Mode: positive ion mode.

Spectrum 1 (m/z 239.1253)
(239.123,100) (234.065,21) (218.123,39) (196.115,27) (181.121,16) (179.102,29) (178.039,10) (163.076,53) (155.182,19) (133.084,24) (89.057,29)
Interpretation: The ion is C11H20NaO4+. Another ion of the same compound would help confirm this. Retention 4.4 min.

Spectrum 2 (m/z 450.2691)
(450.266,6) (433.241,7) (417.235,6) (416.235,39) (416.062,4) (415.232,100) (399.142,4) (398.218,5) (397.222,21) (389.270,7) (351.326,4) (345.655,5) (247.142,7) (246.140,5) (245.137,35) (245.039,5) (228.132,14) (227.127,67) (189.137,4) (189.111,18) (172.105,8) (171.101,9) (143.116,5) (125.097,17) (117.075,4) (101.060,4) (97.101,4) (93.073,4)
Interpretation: Best ion formula, uncertain: C21H40NO9+. Retention 4.5 min.
Fragment ions: m/z 101.060 C5H9O2+; m/z 171.101 C9H15O3+; m/z 189.111 C9H17O4+; m/z 227.127 C12H19O4+; m/z 245.137 C12H21O5+; m/z 397.222 C21H33O7+ loss of 2 H2O + NH3; m/z 398.218 C20H32NO7+ loss of CH8O2; m/z 415.232 C21H35O8+ loss of H2O + NH3; m/z 433.241 C21H37O9+ loss of NH3; m/z 450.266 C21H40NO9+ precursor

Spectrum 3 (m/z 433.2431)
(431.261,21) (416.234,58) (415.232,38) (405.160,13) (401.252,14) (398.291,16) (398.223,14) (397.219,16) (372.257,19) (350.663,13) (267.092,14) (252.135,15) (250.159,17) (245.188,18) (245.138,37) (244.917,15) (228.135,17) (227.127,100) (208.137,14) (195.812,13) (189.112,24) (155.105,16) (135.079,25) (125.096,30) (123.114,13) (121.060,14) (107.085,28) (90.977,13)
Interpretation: Best ion formula, uncertain: C21H37O9+. Retention 4.5 min.

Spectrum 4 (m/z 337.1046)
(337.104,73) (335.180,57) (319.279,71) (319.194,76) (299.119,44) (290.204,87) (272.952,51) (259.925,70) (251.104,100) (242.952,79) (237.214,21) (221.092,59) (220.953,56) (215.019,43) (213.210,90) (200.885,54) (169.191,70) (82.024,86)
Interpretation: Best ion formula, uncertain: C18H18NaO5+. Another ion of the same compound would help confirm this. Some main peaks are unassigned, so the spectrum may be mixed. Retention 4.6 min.

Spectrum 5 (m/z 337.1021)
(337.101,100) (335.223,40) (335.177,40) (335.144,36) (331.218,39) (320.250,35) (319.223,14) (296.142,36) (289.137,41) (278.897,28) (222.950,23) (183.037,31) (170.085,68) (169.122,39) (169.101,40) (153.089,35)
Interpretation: Best ion formula, uncertain: C18H18NaO5+. Another ion of the same compound would help confirm this. Some main peaks are unassigned, so the spectrum may be mixed. Retention 4.6 min.

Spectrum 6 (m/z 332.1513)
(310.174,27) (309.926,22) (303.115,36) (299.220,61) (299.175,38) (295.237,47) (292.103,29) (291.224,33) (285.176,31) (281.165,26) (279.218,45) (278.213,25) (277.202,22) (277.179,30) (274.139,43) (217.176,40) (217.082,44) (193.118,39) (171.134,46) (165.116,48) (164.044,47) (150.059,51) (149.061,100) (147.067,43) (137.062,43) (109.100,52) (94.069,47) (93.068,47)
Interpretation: Best ion formula, uncertain: C18H22NO5+. A better scan would help confirm this. Some main peaks are unassigned, so the spectrum may be mixed. Retention 4.7 min.

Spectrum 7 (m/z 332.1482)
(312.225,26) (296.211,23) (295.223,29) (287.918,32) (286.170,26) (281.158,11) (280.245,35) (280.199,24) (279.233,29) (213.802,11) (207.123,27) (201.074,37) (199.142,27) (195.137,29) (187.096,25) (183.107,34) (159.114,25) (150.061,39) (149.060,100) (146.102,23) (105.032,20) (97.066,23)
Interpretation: Best ion formula, uncertain: C18H22NO5+. A better scan would help confirm this. Some main peaks are unassigned, so the spectrum may be mixed. Retention 4.7 min.

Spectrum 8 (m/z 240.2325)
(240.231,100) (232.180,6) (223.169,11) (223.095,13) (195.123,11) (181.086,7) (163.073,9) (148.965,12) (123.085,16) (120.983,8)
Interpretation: Best ion formula, uncertain: C15H30NO+. Possibly formed in the source. Retention 4.8 min.

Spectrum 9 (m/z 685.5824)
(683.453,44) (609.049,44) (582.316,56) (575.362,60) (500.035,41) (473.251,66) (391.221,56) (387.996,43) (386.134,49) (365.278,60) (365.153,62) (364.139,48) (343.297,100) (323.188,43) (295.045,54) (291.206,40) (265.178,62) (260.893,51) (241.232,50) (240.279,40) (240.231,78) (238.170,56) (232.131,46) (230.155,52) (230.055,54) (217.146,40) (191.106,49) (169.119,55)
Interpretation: The ion is C38H77N4O6+. A better scan would help confirm this. Retention 4.8 min.

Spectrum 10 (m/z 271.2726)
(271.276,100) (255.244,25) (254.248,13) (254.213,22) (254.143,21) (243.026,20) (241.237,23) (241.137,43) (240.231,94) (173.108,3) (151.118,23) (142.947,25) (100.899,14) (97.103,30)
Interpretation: Best ion formula, uncertain: C16H35N2O+. A better scan would help confirm this. Retention 4.8 min.

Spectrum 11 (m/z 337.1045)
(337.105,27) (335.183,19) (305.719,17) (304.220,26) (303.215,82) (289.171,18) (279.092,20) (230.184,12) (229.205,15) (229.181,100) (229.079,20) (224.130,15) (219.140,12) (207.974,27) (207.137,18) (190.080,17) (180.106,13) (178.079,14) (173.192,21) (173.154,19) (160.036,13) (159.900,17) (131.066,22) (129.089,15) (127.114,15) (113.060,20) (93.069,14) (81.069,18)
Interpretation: Best ion formula, uncertain: C18H18NaO5+. Another ion of the same compound would help confirm this. Some main peaks are unassigned, so the spectrum may be mixed. Retention 4.9 min.

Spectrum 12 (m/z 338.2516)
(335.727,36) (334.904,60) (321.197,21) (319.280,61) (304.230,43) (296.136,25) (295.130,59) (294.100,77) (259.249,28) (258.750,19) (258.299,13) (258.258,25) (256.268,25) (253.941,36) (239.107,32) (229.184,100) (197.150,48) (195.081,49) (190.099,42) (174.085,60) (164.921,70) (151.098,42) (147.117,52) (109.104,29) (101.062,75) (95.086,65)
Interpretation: Best ion formula, uncertain: C16H36NO6+. A better scan would help confirm this. Some main peaks are unassigned, so the spectrum may be mixed. Retention 4.9 min.

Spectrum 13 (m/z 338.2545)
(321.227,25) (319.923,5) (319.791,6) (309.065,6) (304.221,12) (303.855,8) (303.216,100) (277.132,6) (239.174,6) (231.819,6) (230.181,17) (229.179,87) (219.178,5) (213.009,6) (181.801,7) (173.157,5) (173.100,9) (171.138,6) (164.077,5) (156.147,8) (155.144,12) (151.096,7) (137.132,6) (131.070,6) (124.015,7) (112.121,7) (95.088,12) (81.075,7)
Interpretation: Best ion formula, uncertain: C16H36NO6+. Retention 5.0 min.
Ranked candidates for C16H32O6 [M+NH4]+: [3-(2,3-dihydroxypropoxy)-2-hydroxypropyl] decanoate, CCCCCCCCCC(=O)OCC(O)COCC(O)CO (0.09); 2,3,4,5-tetrahydroxypentyl undecanoate, CCCCCCCCCCC(=O)OCC(O)C(O)C(O)CO (in silico) (0.04); other (0.87)
Fragment ions: m/z 131.070 C6H11O3+; m/z 137.132 C10H17+; m/z 151.096 C6H15O4+ loss of C10H21NO2; m/z 155.144 C10H19O+ loss of C6H17NO5; m/z 171.138 C10H19O2+ loss of C6H17NO4; m/z 229.179 C13H25O3+ loss of C3H11NO3; m/z 303.216 C16H31O5+ loss of H2O + NH3; m/z 321.227 C16H33O6+ loss of NH3

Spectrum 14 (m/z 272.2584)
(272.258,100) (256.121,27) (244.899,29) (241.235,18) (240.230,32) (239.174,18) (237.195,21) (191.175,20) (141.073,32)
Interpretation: Best ion formula, uncertain: C16H34NO2+. Retention 5.0 min.

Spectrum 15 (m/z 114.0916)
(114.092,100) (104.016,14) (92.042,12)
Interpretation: The ion is C6H12NO+. A better scan would help confirm this. Retention 5.2 min.

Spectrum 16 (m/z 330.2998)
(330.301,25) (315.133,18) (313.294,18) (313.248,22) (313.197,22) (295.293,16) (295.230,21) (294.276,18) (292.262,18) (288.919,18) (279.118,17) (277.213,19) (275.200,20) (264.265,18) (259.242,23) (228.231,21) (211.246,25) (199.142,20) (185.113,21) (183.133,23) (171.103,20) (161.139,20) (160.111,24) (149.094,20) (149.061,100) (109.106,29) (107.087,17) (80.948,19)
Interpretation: Best ion formula, uncertain: C19H40NO3+. Some main peaks are unassigned, so the spectrum may be mixed. Retention 5.3 min.

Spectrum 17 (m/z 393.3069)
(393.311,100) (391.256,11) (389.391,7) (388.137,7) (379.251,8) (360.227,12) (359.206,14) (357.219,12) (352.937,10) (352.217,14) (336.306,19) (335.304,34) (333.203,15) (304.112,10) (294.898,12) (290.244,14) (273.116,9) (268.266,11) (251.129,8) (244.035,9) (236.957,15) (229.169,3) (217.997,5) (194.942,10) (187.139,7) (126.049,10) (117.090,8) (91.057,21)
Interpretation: Best ion formula, uncertain: C21H42N2NaO3+. Another ion of the same compound would help confirm this. Retention 5.3 min.

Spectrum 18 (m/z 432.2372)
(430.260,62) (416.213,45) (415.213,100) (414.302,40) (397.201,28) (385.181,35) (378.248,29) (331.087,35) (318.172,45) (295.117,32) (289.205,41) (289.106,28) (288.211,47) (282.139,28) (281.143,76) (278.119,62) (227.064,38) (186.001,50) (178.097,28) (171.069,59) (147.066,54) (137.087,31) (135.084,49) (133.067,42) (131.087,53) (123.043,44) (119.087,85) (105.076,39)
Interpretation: The ion is C24H34NO6+. A better scan would help confirm this. Retention 5.4 min.

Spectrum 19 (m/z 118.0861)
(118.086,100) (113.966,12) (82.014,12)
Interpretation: The ion is C5H12NO2+. A better scan would help confirm this. Retention 5.4 min.

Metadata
Organism or sample type: Homo sapiens
Mass spectrometer: maXis
Treatment: common beauty products applied
Method: C18 positive ESI, maXis Q-TOF
Material: skin swab, Arm
Clinical group: healthy
Time: week 5.5
Dataset: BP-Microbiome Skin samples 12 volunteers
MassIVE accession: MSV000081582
